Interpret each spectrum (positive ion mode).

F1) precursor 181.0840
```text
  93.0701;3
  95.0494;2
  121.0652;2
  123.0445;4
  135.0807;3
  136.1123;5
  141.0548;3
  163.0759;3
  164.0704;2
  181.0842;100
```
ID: Tentative composition C8H14NaO3+. Retention 1.1 min.

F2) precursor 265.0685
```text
  59.0496;8 <C3H7O+>
  93.0703;14 <C7H9+ (loss of C4H5NaO6)>
  97.0649;6 <C6H9O+ (loss of C5H5NaO5)>
  99.0440;7 <C5H7O2+ (loss of C6H7NaO4)>
  109.0649;6 <C7H9O+ (loss of C4H5NaO5)>
  115.0756;17 <C6H11O2+ (loss of C5H3NaO4)>
  122.0716;8
  123.0441;6 <C7H7O2+ (loss of C4H7NaO4)>
  137.0597;16 <C8H9O2+ (loss of C3H5NaO4)>
  265.0685;100 <C11H14NaO6+ precursor>
```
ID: Tentative composition C11H14NaO6+. Retention 1.1 min.
Possible structures for C11H14O6 [M+Na]+ (probability): 19% diethyl 4,5-dioxocyclopentane-1,3-dicarboxylate, CCOC(=O)C1CC(C(=O)OCC)C(=O)C1=O; 13% diethyl 2,4-dioxocyclopentane-1,3-dicarboxylate, CCOC(=O)C1CC(=O)C(C(=O)OCC)C1=O; 4% O=C(O)C1C(C(=O)O)C2CCC1C21OCCO1; 64% not listed

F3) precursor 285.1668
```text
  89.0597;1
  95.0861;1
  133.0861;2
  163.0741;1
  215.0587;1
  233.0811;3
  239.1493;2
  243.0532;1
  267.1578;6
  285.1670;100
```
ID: Neutral losses: H2O to 267.1578. Small ions: 95.0861 C7H11+, 89.0597 C4H9O2+. No confident formula. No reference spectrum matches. Retention 1.1 min.

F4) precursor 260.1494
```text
  83.0494;36 <C5H7O+ (loss of C7H15NO4)>
  95.0494;56 <C6H7O+ (loss of C6H15NO4)>
  99.0441;35 <C5H7O2+ (loss of C7H15NO3)>
  109.0649;44 <C7H9O+ (loss of C5H13NO4)>
  123.0805;39
  165.0912;45 <C10H13O2+ (loss of C2H9NO3)>
  197.0482;36
  207.1024;40 <C12H15O3+ (loss of 2 H2O + NH3)>
  215.0595;100
  233.0699;45
```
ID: Tentative composition C12H22NO5+. Possibly formed in the source. Retention 1.1 min.

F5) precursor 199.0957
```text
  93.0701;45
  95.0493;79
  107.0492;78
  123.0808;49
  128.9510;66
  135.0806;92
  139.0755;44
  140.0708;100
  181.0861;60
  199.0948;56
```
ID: Neutral losses: H2O to 181.0861, C2H4O2 to 139.0755, CH2O2 + H2O to 135.0806. Small ions: 93.0701 C7H9+. No confident formula. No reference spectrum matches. Retention 1.1 min.

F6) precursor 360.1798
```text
  87.0443;9 <C4H7O2+>
  105.0336;16 <C7H5O+>
  129.0183;76 <C5H5O4+>
  140.0472;12 <C7H8O3+•>
  155.0705;28 <C8H11O3+>
  163.0757;100 <C10H11O2+ (loss of C10H15NO3)>
  177.0887;56
  185.0804;27 <C9H13O4+ (loss of C11H13NO)>
  199.0594;15 <C9H11O5+ (loss of C11H15N)>
  207.0997;15
```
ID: Tentatively Di(propylene glycol) dibenzoate, CC(COCC(C)OC(=O)c1ccccc1)OC(=O)c1ccccc1 or a related isomer (C20H22O5, [M+NH4]+). Class: Benzene and substituted derivatives. Retention 1.1 min.
Possible structures for C20H22O5 [M+NH4]+ (probability): 15% Di(propylene glycol) dibenzoate, CC(COCC(C)OC(=O)c1ccccc1)OC(=O)c1ccccc1; 9% 2-(2-benzoyloxypropoxy)propyl benzoate, CC(COC(=O)c1ccccc1)OCC(C)OC(=O)c1ccccc1; 3% 2-(1-benzoyloxypropan-2-yloxy)propyl benzoate, CC(COC(=O)c1ccccc1)OC(C)COC(=O)c1ccccc1; 3% 3-(3-benzoyloxypropoxy)propyl benzoate, O=C(OCCCOCCCOC(=O)c1ccccc1)c1ccccc1; 70% not listed

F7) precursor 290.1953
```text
  81.0703;17 <C6H9+>
  83.0493;36 <C5H7O+>
  95.0492;10 <C6H7O+ (loss of C8H21NO4)>
  123.0444;61 <C7H7O2+ (loss of C7H21NO3)>
  127.0755;27 <C7H11O2+ (loss of C7H17NO3)>
  139.0393;100 <C7H7O3+ (loss of C7H21NO2)>
  147.0445;17 <C9H7O2+ (loss of C5H21NO3)>
  151.0757;38 <C9H11O2+ (loss of C5H17NO3)>
  165.0549;9
  227.1284;16 <C12H19O4+ (loss of C2H9NO)>
```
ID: Tentative composition C14H28NO5+. This scan alone may not settle the call. Retention 1.1 min.

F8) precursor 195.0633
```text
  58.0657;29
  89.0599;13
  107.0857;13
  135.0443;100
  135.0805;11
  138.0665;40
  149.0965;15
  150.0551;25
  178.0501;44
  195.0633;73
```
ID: Tentative composition C8H12NaO4+. This scan alone may not settle the call. Retention 1.1 min.

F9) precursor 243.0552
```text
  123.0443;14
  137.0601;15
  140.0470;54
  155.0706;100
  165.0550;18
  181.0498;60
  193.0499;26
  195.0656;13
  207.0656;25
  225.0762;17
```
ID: No confident formula. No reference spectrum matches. Retention 1.1 min.

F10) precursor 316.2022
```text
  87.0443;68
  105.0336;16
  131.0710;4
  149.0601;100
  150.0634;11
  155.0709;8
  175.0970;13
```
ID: Small ions: 87.0443 C4H7O2+. No confident formula. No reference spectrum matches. Retention 1.1 min.

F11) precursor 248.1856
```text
  85.0651;52 <C5H9O+ (loss of C7H17NO3)>
  107.0856;22 <C8H11+ (loss of C4H15NO4)>
  109.0651;27 <C7H9O+ (loss of C5H17NO3)>
  125.0965;50 <C8H13O+ (loss of C4H13NO3)>
  135.0806;25 <C9H11O+ (loss of C3H15NO3)>
  137.0601;25
  153.0913;23 <C9H13O2+ (loss of C3H13NO2)>
  167.1073;77 <C10H15O2+ (loss of C2H11NO2)>
  185.1179;29 <C10H17O3+ (loss of C2H9NO)>
  195.1020;100
```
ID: Likely formula C12H22O4 ([M+NH4]+, ion C12H26NO4+). Retention 1.2 min.

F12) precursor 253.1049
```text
  59.0497;4 <C3H7O+ (loss of C8H11NaO4)>
  71.0495;5 <C4H7O+ (loss of C7H11NaO4)>
  83.0493;11 <C5H7O+ (loss of C6H11NaO4)>
  87.0442;10 <C4H7O2+ (loss of C7H11NaO3)>
  101.0598;5 <C5H9O2+ (loss of C6H9NaO3)>
  185.0486;4
  203.0594;4
  229.0390;17
  247.0483;5
  253.1049;100 <C11H18NaO5+ precursor>
```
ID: Likely formula C11H18O5 ([M+Na]+, ion C11H18NaO5+). Retention 1.2 min.

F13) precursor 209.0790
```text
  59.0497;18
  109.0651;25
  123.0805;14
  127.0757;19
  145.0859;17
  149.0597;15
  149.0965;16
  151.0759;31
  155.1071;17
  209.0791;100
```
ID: Small ions: 59.0497 C3H7O+. No confident formula. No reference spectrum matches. Retention 1.2 min.

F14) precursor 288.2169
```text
  90.9768;36
  123.0445;72 <C7H7O2+ (loss of C8H23NO2)>
  139.0395;33 <C7H7O3+ (loss of C8H23NO)>
  147.1172;29 <C11H15+ (loss of C4H15NO4)>
  163.0388;13
  171.1179;13 <C13H15+ (loss of C2H15NO4)>
  189.1275;100 <C13H17O+ (loss of C2H13NO3)>
  207.1391;31 <C13H19O2+ (loss of C2H11NO2)>
  243.0562;15
  288.2154;17 <C15H30NO4+ precursor>
```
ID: Tentative composition C15H30NO4+. This scan alone may not settle the call. Retention 1.2 min.

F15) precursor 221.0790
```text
  59.0497;10 <C3H7O+ (loss of C7H7NaO3)>
  87.0438;8 <C4H7O2+ (loss of C6H7NaO2)>
  90.9767;23
  97.0649;25 <C6H9O+ (loss of C4H5NaO3)>
  99.0443;18 <C5H7O2+ (loss of C5H7NaO2)>
  125.0601;28 <C7H9O2+ (loss of C3H5NaO2)>
  143.0705;35 <C7H11O3+ (loss of C3H3NaO)>
  161.0594;10 <C10H9O2+ (loss of H5NaO2)>
  163.0755;8 <C10H11O2+ (loss of H3NaO2)>
  221.0791;100 <C10H14NaO4+ precursor>
```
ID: Tentative composition C10H14NaO4+. This scan alone may not settle the call. Retention 1.2 min.
Possible structures for C10H14O4 [M+Na]+ (probability): 13% Guaifenesin, COc1ccccc1OCC(O)CO; 87% not listed

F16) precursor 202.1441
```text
  81.0703;38 <C6H9+ (loss of C4H11NO3)>
  97.0651;82 <C6H9O+ (loss of C4H11NO2)>
  109.0651;33 <C7H9O+ (loss of C3H11NO2)>
  123.0808;33
  125.0599;58 <C7H9O2+ (loss of C3H11NO)>
  137.0181;39
  137.0598;28
  143.0705;40 <C7H11O3+ (loss of C3H9N)>
  159.0311;44
  168.0365;100
```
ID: Likely formula C10H16O3 ([M+NH4]+, ion C10H20NO3+). Retention 1.2 min.

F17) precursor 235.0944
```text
  83.0495;14 <C5H7O+ (loss of C6H9NaO3)>
  137.0601;16 <C8H9O2+ (loss of C3H7NaO2)>
  153.0915;23 <C9H13O2+ (loss of C2H3NaO2)>
  155.1069;29 <C9H15O2+ (loss of C2HNaO2)>
  179.1077;12
  181.0861;32 <C10H13O3+ (loss of CH3NaO)>
  195.0634;18 <C8H12NaO4+ (loss of C3H4)>
  199.0970;25 <C10H15O4+ (loss of CHNa)>
  201.0766;16
  235.0943;100 <C11H16NaO4+ precursor>
```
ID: Tentative composition C11H16NaO4+. Another ion of the same compound would help confirm this. Retention 1.2 min.

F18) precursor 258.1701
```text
  71.0496;65 <C4H7O+ (loss of C9H17NO3)>
  95.0495;81 <C6H7O+ (loss of C7H17NO3)>
  109.0650;69 <C7H9O+ (loss of C6H15NO3)>
  111.0444;67 <C6H7O2+ (loss of C7H17NO2)>
  123.0806;100
  140.0686;71
  141.0910;72 <C8H13O2+ (loss of C5H11NO2)>
  153.0913;68 <C9H13O2+ (loss of C4H11NO2)>
  165.0906;98 <C10H13O2+ (loss of C3H11NO2)>
  239.1263;83
```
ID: Ion formula C13H24NO4+; adduct and structure open. This scan alone may not settle the call. Retention 1.2 min.

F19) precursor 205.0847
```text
  93.0701;56 <C7H9+ (loss of C3H5NaO3)>
  99.0442;24 <C5H7O2+ (loss of C5H7NaO)>
  111.0806;21 <C7H11O+ (loss of C3H3NaO2)>
  123.0805;29
  127.0757;29 <C7H11O2+ (loss of C3H3NaO)>
  135.0807;22 <C9H11O+ (loss of CH3NaO2)>
  147.0418;79 <C7H8NaO2+ (loss of C3H6O)>
  151.0757;50 <C9H11O2+ (loss of CH3NaO)>
  169.0865;84 <C9H13O3+ (loss of CHNa)>
  205.0840;100 <C10H14NaO3+ precursor>
```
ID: Tentative composition C10H14NaO3+. This scan alone may not settle the call. Retention 1.2 min.

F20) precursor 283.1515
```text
  71.0496;1 <C4H7O+>
  89.0600;3 <C4H9O2+ (loss of C9H15NaO3)>
  95.0854;1 <C7H11+ (loss of C6H13NaO5)>
  99.0446;1 <C5H7O2+ (loss of C8H17NaO3)>
  133.0863;1 <C6H13O3+ (loss of C7H11NaO2)>
  139.0752;1 <C8H11O2+ (loss of C5H13NaO3)>
  183.1003;1 <C8H16NaO3+ (loss of C5H8O2)>
  265.1045;4
  265.1418;2 <C13H22NaO4+ (loss of H2O)>
  283.1518;100 <C13H24NaO5+ precursor>
```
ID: Tentative composition C13H24NaO5+. This scan alone may not settle the call. Retention 1.2 min.

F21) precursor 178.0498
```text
  91.0545;8 <C7H7+ (loss of C2HNO3)>
  119.0494;21 <C8H7O+ (loss of CHNO2)>
  122.0605;13 <C7H8NO+ (loss of C2O2)>
  128.9510;17
  133.1014;10
  146.9615;15
  150.0553;100 <C8H8NO2+ (loss of CO)>
  151.0592;9
  161.0600;10
  178.0503;35 <C9H8NO3+ precursor>
```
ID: Tentative composition C9H8NO3+. Retention 1.2 min.

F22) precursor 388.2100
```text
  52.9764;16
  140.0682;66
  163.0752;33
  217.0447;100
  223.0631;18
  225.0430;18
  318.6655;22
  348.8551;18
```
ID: Tentative composition C22H30NO5+. Some main peaks are unassigned, so the spectrum may be mixed. Retention 1.2 min.

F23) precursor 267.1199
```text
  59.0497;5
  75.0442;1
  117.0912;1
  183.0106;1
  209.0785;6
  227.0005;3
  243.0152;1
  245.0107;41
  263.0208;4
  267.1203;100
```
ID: Likely formula C12H20O5 ([M+Na]+, ion C12H20NaO5+). Retention 1.2 min.

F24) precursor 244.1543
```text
  95.0493;23 <C6H7O+ (loss of C6H15NO3)>
  99.0442;18 <C5H7O2+ (loss of C7H15NO2)>
  123.0444;21 <C7H7O2+ (loss of C5H15NO2)>
  137.0600;19
  140.0469;61 <C7H8O3+•>
  155.0705;100 <C8H11O3+ (loss of C4H11NO)>
  165.0550;24
  181.0499;64
  193.0500;24
  207.0654;20
```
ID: Likely formula C12H18O4 ([M+NH4]+, ion C12H22NO4+). Retention 1.2 min.

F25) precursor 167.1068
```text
  84.9599;100
  85.0650;28 <C5H9O+ (loss of C5H6O)>
  102.9704;23
  107.0857;40 <C8H11+ (loss of C2H4O2)>
  109.0650;58 <C7H9O+ (loss of C3H6O)>
  121.1013;18 <C9H13+ (loss of CH2O2)>
  123.0806;19
  124.0840;18
  149.0965;18 <C10H13O+ (loss of H2O)>
  167.1069;27 <C10H15O2+ precursor>
```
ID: Likely formula C10H14O2 ([M+H]+, ion C10H15O2+). Retention 1.2 min.

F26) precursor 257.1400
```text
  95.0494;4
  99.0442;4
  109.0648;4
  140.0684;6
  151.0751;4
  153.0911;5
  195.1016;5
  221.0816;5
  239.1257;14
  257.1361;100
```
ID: No confident formula. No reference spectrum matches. Retention 1.2 min.

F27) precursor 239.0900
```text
  59.0497;52 <C3H7O+ (loss of C9H8O4)>
  89.0598;31 <C4H9O2+ (loss of C8H6O3)>
  105.0337;100 <C7H5O+ (loss of C5H10O4)>
  123.0442;21 <C7H7O2+ (loss of C5H8O3)>
  139.0390;50 <C7H7O3+ (loss of C5H8O2)>
  163.0755;100 <C10H11O2+ (loss of C2H4O3)>
  179.0706;25 <C10H11O3+ (loss of C2H4O2)>
  193.0862;26 <C11H13O3+ (loss of CH2O2)>
  221.0810;33 <C12H13O4+ (loss of H2O)>
  239.0900;74 <C12H15O5+ precursor>
```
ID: Tentative composition C12H15O5+. This scan alone may not settle the call. Retention 1.2 min.

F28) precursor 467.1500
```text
  85.0288;6 <C4H5O2+>
  97.0288;6 <C5H5O2+>
  123.0443;7 <C7H7O2+>
  133.0499;7 <C5H9O4+>
  139.0395;13 <C7H7O3+>
  155.0704;100 <C8H11O3+>
  191.0703;5 <C11H11O3+>
  225.1102;8 <C10H18NaO4+>
  291.0856;7
  467.1522;76 <C20H28NaO11+ precursor>
```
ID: Tentative composition C20H28NaO11+. This scan alone may not settle the call. Retention 1.3 min.
Possible structures for C20H28O11 [M+Na]+ (probability): 11% C=CC1C(OC2OC(CO)C(O)C(O)C2O)OC=C(C(=O)OC)C1C=CCC(=O)OC; 89% not listed

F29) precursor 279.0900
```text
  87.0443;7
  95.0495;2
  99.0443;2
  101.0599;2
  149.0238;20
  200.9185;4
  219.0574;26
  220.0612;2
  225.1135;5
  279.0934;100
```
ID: Small ions: 87.0443 C4H7O2+. Ranked ion formulas (unconfirmed): C14H16ClN2O2+ 0.31. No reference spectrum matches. Retention 1.3 min.

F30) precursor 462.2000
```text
  69.0339;29 <C4H5O+>
  81.0339;33 <C5H5O+>
  99.0441;20 <C5H7O2+>
  129.0547;92 <C6H9O3+>
  133.0649;100 <C9H9O+>
  167.0710;41 <C9H11O3+>
  187.0758;7 <C12H11O2+>
  205.0865;31 <C12H13O3+>
  235.0968;24 <C13H15O4+>
  265.1069;36 <C14H17O5+ (loss of C6H15NO6)>
```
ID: Likely formula C20H28O11 ([M+NH4]+, ion C20H32NO11+). Retention 1.3 min.

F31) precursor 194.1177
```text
  58.0657;16 <C3H8N+ (loss of C8H8O2)>
  59.0497;9 <C3H7O+ (loss of C8H9NO)>
  107.0857;12 <C8H11+ (loss of C3H5NO2)>
  121.1013;8 <C9H13+ (loss of C2H3NO2)>
  135.0442;48 <C8H7O2+ (loss of C3H9N)>
  135.0804;11 <C9H11O+ (loss of C2H5NO)>
  138.0663;14
  149.0964;16 <C10H13O+ (loss of CH3NO)>
  177.0912;10 <C11H13O2+ (loss of NH3)>
  194.1178;100 <C11H16NO2+ precursor>
```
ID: Likely formula C11H15NO2 ([M+H]+, ion C11H16NO2+). Retention 1.3 min.

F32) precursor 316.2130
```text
  87.0443;100 <C4H7O2+>
  105.0337;14 <C7H5O+>
  149.0600;81 <C9H9O2+ (loss of C7H21NO3)>
  150.0634;12
  159.0656;22 <C7H11O4+ (loss of C9H19NO)>
  175.0965;22 <C8H15O4+ (loss of C8H15NO)>
  176.0915;19 <C7H14NO4+ (loss of C9H16O)>
  216.1235;85 <C10H18NO4+ (loss of C6H12O)>
  217.1258;9
  316.2120;85 <C16H30NO5+ precursor>
```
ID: Likely formula C16H29NO5 ([M+H]+, ion C16H30NO5+). This scan alone may not settle the call. Retention 1.3 min.
Possible structures for C16H29NO5 [M+H]+ (probability): 40% COC(=O)CCC(=O)OCCN1C(C)(C)CC(O)CC1(C)C; 5% C=C(CC(=O)OC)OOCCN1C(C)(C)CC(O)CC1(C)C; 3% COC(=O)CCC(=O)OCCN1C(C)(C)CCC(O)C1(C)C; 52% not listed

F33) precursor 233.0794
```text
  87.0442;53 <C4H7O2+ (loss of C7H7NaO2)>
  95.0492;21 <C6H7O+ (loss of C5H7NaO3)>
  95.0857;35 <C7H11+ (loss of C4H3NaO4)>
  99.0441;41 <C5H7O2+ (loss of C6H7NaO2)>
  109.0650;31 <C7H9O+ (loss of C4H5NaO3)>
  172.0965;21
  181.0857;26 <C10H13O3+ (loss of CHNaO)>
  197.0806;29 <C10H13O4+ (loss of CHNa)>
  199.0966;21
  233.0787;100 <C11H14NaO4+ precursor>
```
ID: Tentative composition C11H14NaO4+. This scan alone may not settle the call. Retention 1.3 min.

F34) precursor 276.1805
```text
  87.0442;85 <C4H7O2+ (loss of C9H19NO3)>
  99.0441;72 <C5H7O2+ (loss of C8H19NO3)>
  99.0803;71 <C6H11O+ (loss of C7H15NO4)>
  172.0969;100 <C8H14NO3+ (loss of C5H12O2)>
  181.0861;66 <C10H13O3+ (loss of C3H13NO2)>
  195.1017;59 <C11H15O3+ (loss of C2H11NO2)>
  205.0856;56
  223.0970;94
  241.1071;93
  259.1160;69
```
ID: Tentative composition C13H26NO5+. Another ion of the same compound would help confirm this. Retention 1.3 min.

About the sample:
Organism: Homo sapiens
MS platform: Q Exactive
Sample: time: day 1; extract: ethanol-water (9:1); material: arm skin swab; method: C18 reverse phase, positive ESI, Q Exactive
